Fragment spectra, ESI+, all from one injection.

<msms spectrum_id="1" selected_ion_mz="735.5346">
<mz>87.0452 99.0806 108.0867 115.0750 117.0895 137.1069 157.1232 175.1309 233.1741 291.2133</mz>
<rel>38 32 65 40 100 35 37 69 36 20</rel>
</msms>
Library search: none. No formula scored well. Fragments with one fitting formula: 87.0452 C4H7O2+. RT 560 s.

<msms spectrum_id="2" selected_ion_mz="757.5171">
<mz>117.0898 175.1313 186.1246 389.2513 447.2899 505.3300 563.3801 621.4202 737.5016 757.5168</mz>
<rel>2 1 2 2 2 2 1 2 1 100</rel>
<ann>"C6H13O2+" "C9H19O3+" "C11H17NNa+" "" "" "" "" "" "" "precursor"</ann>
</msms>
Ion formula probably C42H75N2NaO6P+. This ion alone may not settle the call. (p = 0.67). RT 561 s.

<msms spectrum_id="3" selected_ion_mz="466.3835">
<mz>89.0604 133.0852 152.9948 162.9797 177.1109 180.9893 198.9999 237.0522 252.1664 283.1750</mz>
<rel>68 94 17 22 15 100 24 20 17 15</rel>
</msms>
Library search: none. No formula scored well. Fragments with one fitting formula: 89.0604 C4H9O2+. Commonly read as 89.0604 (polyethylene glycol unit), though other structures fit. RT 451 s.

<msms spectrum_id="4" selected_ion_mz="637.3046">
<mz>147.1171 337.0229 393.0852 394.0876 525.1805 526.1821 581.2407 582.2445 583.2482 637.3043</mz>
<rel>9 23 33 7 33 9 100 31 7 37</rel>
<ann>"C11H15+" "" "C15H23O8P2+" "" "C25H35O8P2+ loss of C8H16" "" "C29H43O8P2+ loss of C4H8" "" "" "precursor"</ann>
</msms>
Ion formula probably C33H51O8P2+. (p = 0.58). RT 495 s.
Ranked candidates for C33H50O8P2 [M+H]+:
  CC(C)(C)c1ccc(OP2(=O)OCC3(CO2)COP(=O)(Oc2ccc(C(C)(C)C)cc2C(C)(C)C)OC3)c(C(C)(C)C)c1: 0.47
  something else: 0.53

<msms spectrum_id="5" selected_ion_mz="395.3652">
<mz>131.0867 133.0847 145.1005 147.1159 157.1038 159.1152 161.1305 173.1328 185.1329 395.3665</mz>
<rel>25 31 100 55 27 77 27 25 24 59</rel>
<ann>"C10H11+" "" "C11H13+" "C11H15+" "" "C12H15+" "" "C13H17+" "C14H17+" "precursor"</ann>
</msms>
Ion formula probably C29H47+. Likely class: Steroids and steroid derivatives. A better scan would help confirm this. (p = 0.90). RT 468 s.

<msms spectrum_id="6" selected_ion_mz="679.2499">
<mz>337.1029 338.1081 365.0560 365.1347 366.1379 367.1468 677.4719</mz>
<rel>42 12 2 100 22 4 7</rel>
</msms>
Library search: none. Ranked ion formulas (unconfirmed): C29H43O18+, score 0.10. RT 489 s.

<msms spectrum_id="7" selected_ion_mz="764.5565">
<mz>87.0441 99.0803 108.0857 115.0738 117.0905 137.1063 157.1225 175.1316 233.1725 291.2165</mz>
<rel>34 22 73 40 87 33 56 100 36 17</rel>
<ann>"C4H7O2+" "C6H11O+" "" "C6H11O2+" "C6H13O2+" "" "C9H17O2+" "C9H19O3+" "C12H25O4+" ""</ann>
</msms>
Ion formula probably C44H79NO7P+. A better scan would help confirm this. (p = 0.56). RT 571 s.

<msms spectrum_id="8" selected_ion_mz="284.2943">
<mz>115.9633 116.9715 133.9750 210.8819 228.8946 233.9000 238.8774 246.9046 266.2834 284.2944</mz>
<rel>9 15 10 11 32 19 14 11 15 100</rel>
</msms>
Ion C18H38NO+, likely [M+H]+ of C18H37NO; structure open. RT 559 s.

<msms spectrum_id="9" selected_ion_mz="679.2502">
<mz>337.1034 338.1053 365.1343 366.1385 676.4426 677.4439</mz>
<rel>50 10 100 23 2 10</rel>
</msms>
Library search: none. Ranked ion formulas (unconfirmed): C40H39O10+, score 0.08. RT 520 s.

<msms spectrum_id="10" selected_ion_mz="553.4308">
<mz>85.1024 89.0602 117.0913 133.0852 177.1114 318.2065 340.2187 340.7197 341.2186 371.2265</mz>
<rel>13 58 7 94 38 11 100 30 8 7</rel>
<ann>"C6H13+" "C4H9O2+" "C6H13O2+" "C6H13O3+" "C8H17O4+" "" "" "" "C15H33O8+" "C16H35O9+ loss of C13H26"</ann>
</msms>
Ion C29H61O9+, likely [M+H]+ of C29H60O9; structure open. Likely class: Organooxygen compounds. (p = 0.90). RT 446 s.
Ranked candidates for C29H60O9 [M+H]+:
  CCCCCCCCCCCCCOCCOCCOCCOCCOCCOCCOCCOCCO: 0.22
  CC(C)CCCCCCCCCCOCCOCCOCCOCCOCCOCCOCCOCCO: 0.03
  something else: 0.75

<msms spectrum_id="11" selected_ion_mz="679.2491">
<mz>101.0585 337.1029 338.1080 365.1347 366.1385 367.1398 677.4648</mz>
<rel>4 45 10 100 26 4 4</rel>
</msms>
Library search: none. Ranked ion formulas (unconfirmed): C29H43O18+, score 0.15. RT 558 s.

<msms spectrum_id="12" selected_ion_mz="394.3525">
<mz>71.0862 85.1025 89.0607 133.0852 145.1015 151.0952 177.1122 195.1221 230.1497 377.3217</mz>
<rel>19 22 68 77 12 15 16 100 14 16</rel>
<ann>"C5H11+" "C6H13+" "" "" "C11H13+" "C6H15O4+" "" "C8H19O5+ loss of C13H29N" "" ""</ann>
</msms>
Ion C21H48NO5+, likely [M+NH4]+ of C21H44O5; structure open. Likely class: Organooxygen compounds. A better scan would help confirm this. (p = 0.91). RT 450 s.
Ranked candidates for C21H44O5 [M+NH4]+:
  2-[2-[2-(2-tridecoxyethoxy)ethoxy]ethoxy]ethanol, CCCCCCCCCCCCCOCCOCCOCCOCCO: 0.12
  2-[2-[2-(2-tridecan-7-yloxyethoxy)ethoxy]ethoxy]ethanol, CCCCCCC(CCCCCC)OCCOCCOCCOCCO: 0.06
  CCCCCCCCCCCC(C)OCCOCCOCCOCCO (in silico): 0.04
  something else: 0.78

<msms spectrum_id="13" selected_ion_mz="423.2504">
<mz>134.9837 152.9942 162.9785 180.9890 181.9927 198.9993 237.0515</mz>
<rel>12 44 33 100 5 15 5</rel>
<ann>"C3H4O4P+" "C3H6O5P+" "C4H4O5P+" "C4H6O6P+" "" "C4H8O7P+" "C8H14O6P+ loss of C12H26O"</ann>
</msms>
[M+H]+ of C20H39O7P; best candidate, uncertain: dibutyl 2-dibutoxyphosphorylbutanedioate, CCCCOC(=O)CC(C(=O)OCCCC)P(=O)(OCCCC)OCCCC. A better scan would help confirm this. (p = 0.57). RT 446 s.
Ranked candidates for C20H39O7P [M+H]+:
  dibutyl 2-dibutoxyphosphorylbutanedioate, CCCCOC(=O)CC(C(=O)OCCCC)P(=O)(OCCCC)OCCCC: 0.57
  something else: 0.43

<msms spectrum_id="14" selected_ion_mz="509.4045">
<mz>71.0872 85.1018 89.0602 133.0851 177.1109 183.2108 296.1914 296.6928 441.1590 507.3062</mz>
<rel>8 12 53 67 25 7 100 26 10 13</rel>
<ann>"C5H11+" "C6H13+" "" "" "" "C13H27+" "" "" "" ""</ann>
</msms>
Ion C27H57O8+, likely [M+H]+ of C27H56O8; structure open. Likely class: Organooxygen compounds. (p = 0.91). RT 448 s.
Ranked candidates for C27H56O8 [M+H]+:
  CCCCCCCCCCCCCOCCOCCOCCOCCOCCOCCOCCO: 0.14
  CC(C)CCCCCCCCCCOCCOCCOCCOCCOCCOCCOCCO: 0.08
  something else: 0.78

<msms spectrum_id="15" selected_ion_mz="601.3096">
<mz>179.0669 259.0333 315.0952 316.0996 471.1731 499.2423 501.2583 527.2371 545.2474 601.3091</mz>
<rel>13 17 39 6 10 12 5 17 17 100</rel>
<ann>"C8H12NaO3+" "" "" "" "C20H33NaO9P+ loss of C8H18O" "" "" "C24H41NaO9P+ loss of C4H10O" "C24H43NaO10P+ loss of C4H8" "precursor"</ann>
</msms>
Ion C28H51NaO10P+, likely [M+Na]+ of C28H51O10P; structure open. (p = 0.85). RT 492 s.

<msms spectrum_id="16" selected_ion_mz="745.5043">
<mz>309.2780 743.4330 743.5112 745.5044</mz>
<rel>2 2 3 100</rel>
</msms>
Composition C38H74NaO12+; not identified further. This ion alone may not settle the call. RT 511 s.

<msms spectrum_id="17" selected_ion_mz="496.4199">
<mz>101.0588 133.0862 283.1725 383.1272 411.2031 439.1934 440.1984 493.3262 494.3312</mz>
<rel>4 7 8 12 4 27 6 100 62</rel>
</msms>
Ion formula probably C26H58NO7+. A better scan would help confirm this. Much of the strong signal is not assigned to this ion. RT 480 s.

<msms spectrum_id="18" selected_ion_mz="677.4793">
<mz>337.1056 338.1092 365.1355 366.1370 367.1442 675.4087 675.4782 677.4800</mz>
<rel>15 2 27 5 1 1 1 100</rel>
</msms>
Ion formula probably C34H70NaO11+. This ion alone may not settle the call. RT 465 s.

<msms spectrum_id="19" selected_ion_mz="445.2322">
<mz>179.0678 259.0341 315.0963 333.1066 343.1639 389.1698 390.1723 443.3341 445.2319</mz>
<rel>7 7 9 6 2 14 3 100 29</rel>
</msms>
Ion formula probably C20H39NaO7P+. Much of the strong signal is not assigned to this ion. RT 446 s.

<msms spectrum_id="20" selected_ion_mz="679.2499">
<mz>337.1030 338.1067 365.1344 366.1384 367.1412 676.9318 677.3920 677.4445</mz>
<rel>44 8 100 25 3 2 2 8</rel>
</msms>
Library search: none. Ranked ion formulas (unconfirmed): C29H43O18+, score 0.10. RT 522 s.

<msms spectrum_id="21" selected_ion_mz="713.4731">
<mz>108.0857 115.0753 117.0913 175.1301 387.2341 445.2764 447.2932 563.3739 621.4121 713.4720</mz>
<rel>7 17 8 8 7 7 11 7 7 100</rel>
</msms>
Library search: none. No formula scored well. RT 558 s.

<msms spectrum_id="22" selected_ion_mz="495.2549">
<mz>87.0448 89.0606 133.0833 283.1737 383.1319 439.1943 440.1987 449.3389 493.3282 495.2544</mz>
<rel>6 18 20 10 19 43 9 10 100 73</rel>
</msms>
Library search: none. No formula scored well. Precursor loses C4H8 to 439.1943. Fragments with one fitting formula: 89.0606 C4H9O2+, 87.0448 C4H7O2+. Commonly read as 89.0606 (polyethylene glycol unit), though other structures fit. RT 478 s.

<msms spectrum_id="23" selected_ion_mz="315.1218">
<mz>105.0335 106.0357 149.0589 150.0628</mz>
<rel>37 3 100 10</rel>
<ann>"C7H5O+ benzoyl" "" "C9H9O2+ (*CCOC(=O)c1ccccc1)" ""</ann>
</msms>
[M+H]+ of C18H18O5, probably Diethylene glycol dibenzoate, O=C(OCCOCCOC(=O)c1ccccc1)c1ccccc1. A better scan would help confirm this. (p = 0.82). RT 476 s.
Ranked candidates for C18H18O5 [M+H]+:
  Diethylene glycol dibenzoate, O=C(OCCOCCOC(=O)c1ccccc1)c1ccccc1: 0.82
  something else: 0.18

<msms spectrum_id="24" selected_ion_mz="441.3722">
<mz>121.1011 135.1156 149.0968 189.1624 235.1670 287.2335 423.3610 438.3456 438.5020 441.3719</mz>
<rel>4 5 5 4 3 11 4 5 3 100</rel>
<ann>"C9H13+" "C10H15+" "C10H13O+" "C14H21+" "C15H23O2+" "" "C30H47O+ loss of H2O" "" "" "precursor"</ann>
</msms>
Ion C30H49O2+, likely [M+H]+ of C30H48O2; structure open. A better scan would help confirm this. (p = 0.70). RT 534 s.
Ranked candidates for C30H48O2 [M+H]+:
  11-oxo-alpha-amyrin, CC1CCC2(C)CCC3(C)C(=CC(=O)C4C5(C)CCC(O)C(C)(C)C5CCC43C)C2C1C: 0.12
  11-oxo-beta-amyrin, CC1(C)CCC2(C)CCC3(C)C(=CC(=O)C4C5(C)CCC(O)C(C)(C)C5CCC43C)C2C1: 0.10
  something else: 0.78

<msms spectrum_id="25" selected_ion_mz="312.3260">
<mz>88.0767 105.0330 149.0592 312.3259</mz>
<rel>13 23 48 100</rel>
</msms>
Composition C20H42NO+; not identified further. A better scan would help confirm this. RT 531 s.

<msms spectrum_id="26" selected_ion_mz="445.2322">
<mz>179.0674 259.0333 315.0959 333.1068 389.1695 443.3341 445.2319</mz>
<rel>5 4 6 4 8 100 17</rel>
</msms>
Ion formula probably C20H39NaO7P+. Much of the strong signal is not assigned to this ion. RT 448 s.

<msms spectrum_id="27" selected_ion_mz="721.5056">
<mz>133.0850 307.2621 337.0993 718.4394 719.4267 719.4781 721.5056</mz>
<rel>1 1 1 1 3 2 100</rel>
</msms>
Ion formula probably C36H74NaO12+. This ion alone may not settle the call. RT 479 s.

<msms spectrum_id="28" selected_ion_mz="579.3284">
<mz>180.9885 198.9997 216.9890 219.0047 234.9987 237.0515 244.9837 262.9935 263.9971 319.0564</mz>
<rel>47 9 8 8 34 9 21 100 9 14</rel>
<ann>"C4H6O6P+" "C4H8O7P+" "C7H6O6P+" "C7H8O6P+" "C7H8O7P+" "C8H14O6P+" "C8H6O7P+" "C8H8O8P+" "" ""</ann>
</msms>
Ion formula probably C28H52O10P+. (p = 0.67). RT 492 s.

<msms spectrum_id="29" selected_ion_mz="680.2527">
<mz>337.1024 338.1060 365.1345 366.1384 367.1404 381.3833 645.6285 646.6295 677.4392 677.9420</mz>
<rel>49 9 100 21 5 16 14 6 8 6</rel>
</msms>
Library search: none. Ranked ion formulas (unconfirmed): C39H38NO10+, score 0.22; C32H42NO15+, score 0.14. RT 546 s.

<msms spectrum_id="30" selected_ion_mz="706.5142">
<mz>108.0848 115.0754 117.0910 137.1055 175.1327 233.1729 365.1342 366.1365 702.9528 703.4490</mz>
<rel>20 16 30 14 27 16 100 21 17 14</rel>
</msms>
Ion formula probably C41H73NO6P+. This ion alone may not settle the call. RT 548 s.

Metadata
Species: Homo sapiens
Mass spectrometer: maXis
Preparation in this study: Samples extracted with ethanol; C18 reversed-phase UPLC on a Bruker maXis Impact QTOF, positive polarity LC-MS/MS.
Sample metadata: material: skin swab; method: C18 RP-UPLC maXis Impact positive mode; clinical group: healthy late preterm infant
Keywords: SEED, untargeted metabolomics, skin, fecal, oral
